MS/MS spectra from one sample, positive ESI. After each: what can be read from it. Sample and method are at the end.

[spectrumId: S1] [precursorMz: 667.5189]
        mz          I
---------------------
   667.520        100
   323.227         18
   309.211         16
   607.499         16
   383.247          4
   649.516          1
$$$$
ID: Ranked ion formulas (unconfirmed): C36H77O6P2+ (95% of fragment height). Losses from the precursor: C2H4O2 to 607.499. Retention 3.1 min.

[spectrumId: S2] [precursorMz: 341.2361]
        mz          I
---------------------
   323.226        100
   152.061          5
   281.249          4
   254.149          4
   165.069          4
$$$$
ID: Reads as calcium adduct ion (CaC18H37O3+). Retention 3.2 min.

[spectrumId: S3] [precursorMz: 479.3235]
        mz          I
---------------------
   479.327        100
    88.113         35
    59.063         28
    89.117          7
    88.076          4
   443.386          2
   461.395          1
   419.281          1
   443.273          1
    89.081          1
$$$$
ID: Fragments with one fitting formula: 88.113 C5H14N+, 88.076 C4H10NO+. Retention 3.3 min.

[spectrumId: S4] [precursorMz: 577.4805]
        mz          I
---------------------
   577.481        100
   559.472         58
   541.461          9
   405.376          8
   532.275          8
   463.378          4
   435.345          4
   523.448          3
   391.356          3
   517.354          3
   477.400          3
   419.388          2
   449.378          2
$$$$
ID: Tentative composition C36H65O5+. Retention 3.1 min.
Annotated peaks: 391.356: C26H47O2+; 405.376: C27H49O2+; 435.345: C27H47O4+; 463.378: C29H51O4+; 523.448: C36H59O2+ loss of 3 H2O; 541.461: C36H61O3+ loss of 2 H2O; 559.472: C36H63O4+ loss of H2O; 577.481: precursor

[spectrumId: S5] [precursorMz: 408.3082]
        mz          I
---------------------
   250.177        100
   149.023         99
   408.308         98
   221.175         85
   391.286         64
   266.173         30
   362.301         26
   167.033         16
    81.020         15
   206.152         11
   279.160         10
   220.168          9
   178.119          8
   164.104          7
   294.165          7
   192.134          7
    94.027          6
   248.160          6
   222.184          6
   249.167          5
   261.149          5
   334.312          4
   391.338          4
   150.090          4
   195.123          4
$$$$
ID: Tentative composition C24H42NO4+. A better scan would help confirm this. Retention 3.2 min.
Candidates for C24H38O4 [M+NH4]+, with the chance of each: Bis(2-ethylhexyl) terephthalate, CCCCC(CC)COC(=O)c1ccc(C(=O)OCC(CC)CCCC)cc1 (29%); bis(2-ethylhexyl) benzene-1,3-dicarboxylate, CCCCC(CC)COC(=O)c1cccc(C(=O)OCC(CC)CCCC)c1 (7%); dioctyl benzene-1,4-dicarboxylate, CCCCCCCCOC(=O)c1ccc(C(=O)OCCCCCCCC)cc1 (4%); bis(6-methylheptyl) benzene-1,3-dicarboxylate, CC(C)CCCCCOC(=O)c1cccc(C(=O)OCCCCCC(C)C)c1 (3%); dioctyl benzene-1,3-dicarboxylate, CCCCCCCCOC(=O)c1cccc(C(=O)OCCCCCCCC)c1 (3%); something else (54%)
Annotated peaks: 149.023: C8H5O3+; 167.033: C8H7O4+; 220.168: C14H22NO+; 221.175: C11H25O4+; 279.160: C16H23O4+; 334.312: C22H40NO+ loss of C2H2O3; 391.286: C24H39O4+ loss of NH3; 408.308: precursor

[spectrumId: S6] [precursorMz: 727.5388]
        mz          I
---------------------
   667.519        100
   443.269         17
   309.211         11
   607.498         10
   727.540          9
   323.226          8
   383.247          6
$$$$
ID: Ranked ion formulas (unconfirmed): C40H76N2O7P+ (100% of fragment height). Losses from the precursor: C2H4O2 to 667.519. Retention 3.1 min.

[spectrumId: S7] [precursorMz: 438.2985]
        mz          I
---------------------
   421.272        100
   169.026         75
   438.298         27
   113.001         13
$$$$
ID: Ranked ion formulas (unconfirmed): C21H45NO6P+ (91% of fragment height). Under C21H45NO6P+: fragments: 421.272 C21H42O6P+, 169.026 C4H10O5P+, 113.001 CH6O4P+. Losses from the precursor: NH3 to 421.272. Retention 3.3 min.

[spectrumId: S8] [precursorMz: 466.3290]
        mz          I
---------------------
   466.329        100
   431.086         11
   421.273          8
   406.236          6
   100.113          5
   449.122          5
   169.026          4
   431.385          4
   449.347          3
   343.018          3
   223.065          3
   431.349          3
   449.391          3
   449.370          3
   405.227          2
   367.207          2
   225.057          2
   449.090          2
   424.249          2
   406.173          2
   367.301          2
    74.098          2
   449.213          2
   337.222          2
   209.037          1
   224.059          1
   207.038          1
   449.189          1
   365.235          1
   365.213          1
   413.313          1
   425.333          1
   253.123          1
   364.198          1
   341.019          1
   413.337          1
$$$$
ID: Tentative composition C23H49NO6P+. This spectrum alone may not be enough to confirm it. Retention 3.3 min.

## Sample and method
Run type: pooled QC
Method: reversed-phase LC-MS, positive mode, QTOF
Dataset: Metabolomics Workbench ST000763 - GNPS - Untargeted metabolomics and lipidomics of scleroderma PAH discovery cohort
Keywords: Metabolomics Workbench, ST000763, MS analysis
